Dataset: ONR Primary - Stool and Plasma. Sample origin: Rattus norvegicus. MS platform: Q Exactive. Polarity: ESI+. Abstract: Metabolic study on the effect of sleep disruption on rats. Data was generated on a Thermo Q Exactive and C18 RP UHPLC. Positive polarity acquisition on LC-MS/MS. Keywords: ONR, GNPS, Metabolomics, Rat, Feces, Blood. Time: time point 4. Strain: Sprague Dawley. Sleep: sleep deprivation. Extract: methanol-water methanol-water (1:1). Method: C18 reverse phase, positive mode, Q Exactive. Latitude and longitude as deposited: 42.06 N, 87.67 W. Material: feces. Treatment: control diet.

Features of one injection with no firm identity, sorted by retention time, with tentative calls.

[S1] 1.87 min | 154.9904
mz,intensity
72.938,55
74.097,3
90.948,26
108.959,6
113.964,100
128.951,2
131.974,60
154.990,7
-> Reads as inorganic or metal-containing ion.

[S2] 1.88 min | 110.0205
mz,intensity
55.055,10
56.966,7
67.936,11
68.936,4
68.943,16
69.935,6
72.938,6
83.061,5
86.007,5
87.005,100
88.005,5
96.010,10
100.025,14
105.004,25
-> Reads as magnesium adduct ion (MgC2H4N3O+). A better scan would help confirm this.

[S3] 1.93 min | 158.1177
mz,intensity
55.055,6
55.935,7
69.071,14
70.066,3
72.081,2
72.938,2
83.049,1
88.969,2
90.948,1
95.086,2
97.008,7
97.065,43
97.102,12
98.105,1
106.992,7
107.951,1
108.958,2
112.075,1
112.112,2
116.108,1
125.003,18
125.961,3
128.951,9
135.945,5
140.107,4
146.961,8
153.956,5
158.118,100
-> Neutral losses: H2O to 140.107. Likely formula C8H15NO2 ([M+H]+, ion C8H16NO2+). A better scan would help confirm this.

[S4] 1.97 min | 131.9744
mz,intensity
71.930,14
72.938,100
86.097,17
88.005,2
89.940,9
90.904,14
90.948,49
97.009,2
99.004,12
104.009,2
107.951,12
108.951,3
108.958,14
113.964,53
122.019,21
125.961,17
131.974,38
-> Reads as inorganic or metal-containing ion.

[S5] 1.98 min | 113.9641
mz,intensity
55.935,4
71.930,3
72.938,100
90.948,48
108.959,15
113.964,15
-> Reads as iron adduct ion (FeC2H4NO+).

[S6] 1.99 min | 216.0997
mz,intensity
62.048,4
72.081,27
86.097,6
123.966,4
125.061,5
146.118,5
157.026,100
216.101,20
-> Neutral losses: C3H9N to 157.026. Ion formula C11H15NNaO2+; adduct and structure open. A better scan would help confirm this.

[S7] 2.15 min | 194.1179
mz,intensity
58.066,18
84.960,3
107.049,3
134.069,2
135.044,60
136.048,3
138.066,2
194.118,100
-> Neutral losses: C3H9N to 135.044. [M]+ of C11H16NO2; best candidate, uncertain: (4-carboxyphenyl)methyl-trimethylazanium, C[N+](C)(C)Cc1ccc(C(=O)O)cc1.
Possible structures for C11H16NO2 [M]+ (probability): 0.57 (4-carboxyphenyl)methyl-trimethylazanium, C[N+](C)(C)Cc1ccc(C(=O)O)cc1; 0.06 (3-carboxyphenyl)methyl-trimethylazanium, C[N+](C)(C)Cc1cccc(C(=O)O)c1; 0.37 other

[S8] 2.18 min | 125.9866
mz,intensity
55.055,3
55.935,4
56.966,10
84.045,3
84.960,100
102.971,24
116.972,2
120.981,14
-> Reads as calcium adduct ion (CaC3H4NO2+).

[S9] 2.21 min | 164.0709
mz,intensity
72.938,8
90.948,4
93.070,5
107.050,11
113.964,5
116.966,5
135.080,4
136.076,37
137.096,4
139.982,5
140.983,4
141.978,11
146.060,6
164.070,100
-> Neutral losses: H2O to 146.060, CO to 136.076. Ion formula probably C9H10NO2+.
Possible structures for C9H9NO2 [M+H]+ (probability): 0.10 O=CNC=Cc1ccc(O)cc1; 0.05 6-methyl-4H-1,2-benzoxazin-3-one, Cc1ccc2c(c1)CC(=O)NO2; 0.85 other

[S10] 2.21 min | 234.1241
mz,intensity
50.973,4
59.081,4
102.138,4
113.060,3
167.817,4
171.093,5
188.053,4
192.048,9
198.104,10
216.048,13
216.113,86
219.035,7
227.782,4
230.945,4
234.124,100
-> Neutral losses: H2O to 216.113, 2 H2O to 198.104. Likely formula C12H15N3O2 ([M+H]+, ion C12H16N3O2+). A better scan would help confirm this.

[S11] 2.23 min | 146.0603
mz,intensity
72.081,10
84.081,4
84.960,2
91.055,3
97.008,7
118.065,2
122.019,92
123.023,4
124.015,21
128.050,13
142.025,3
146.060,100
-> Neutral losses: H2O to 128.050. Ion formula C9H8NO+; adduct and structure open.

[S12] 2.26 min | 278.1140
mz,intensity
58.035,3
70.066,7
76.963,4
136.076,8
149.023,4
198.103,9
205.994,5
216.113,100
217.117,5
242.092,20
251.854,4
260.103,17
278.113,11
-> Neutral losses: H2O to 260.103. Likely formula C13H15N3O4 ([M+H]+, ion C13H16N3O4+).

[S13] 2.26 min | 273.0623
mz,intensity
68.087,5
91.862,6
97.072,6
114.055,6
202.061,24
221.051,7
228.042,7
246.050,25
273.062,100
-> Neutral losses: CH3NO to 228.042. Ion formula probably C12H9N4O4+. A better scan would help confirm this.
Possible structures for C12H8N4O4 [M+H]+ (probability): 0.07 10-methyl-2,4-dioxobenzo[g]pteridine-7-carboxylic acid, Cn1c2nc(=O)[nH]c(=O)c-2nc2cc(C(=O)O)ccc21; 0.04 8-methyl-2,4-dioxo-1H-benzo[g]pteridine-7-carboxylic acid, Cc1cc2nc3[nH]c(=O)[nH]c(=O)c3nc2cc1C(=O)O; 0.03 7-methyl-2,4-dioxo-1H-benzo[g]pteridine-8-carboxylic acid, Cc1cc2nc3c(=O)[nH]c(=O)[nH]c3nc2cc1C(=O)O; 0.86 other

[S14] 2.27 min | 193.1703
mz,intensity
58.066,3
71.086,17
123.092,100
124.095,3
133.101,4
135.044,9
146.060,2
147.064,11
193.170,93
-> Ion formula probably C12H21N2+.

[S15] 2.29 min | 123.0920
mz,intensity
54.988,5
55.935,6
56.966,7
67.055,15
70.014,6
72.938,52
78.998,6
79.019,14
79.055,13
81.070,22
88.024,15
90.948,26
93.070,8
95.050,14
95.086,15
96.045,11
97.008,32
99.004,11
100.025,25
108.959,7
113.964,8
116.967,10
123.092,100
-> Ion formula probably C7H11N2+. This spectrum alone may not be enough to confirm it.
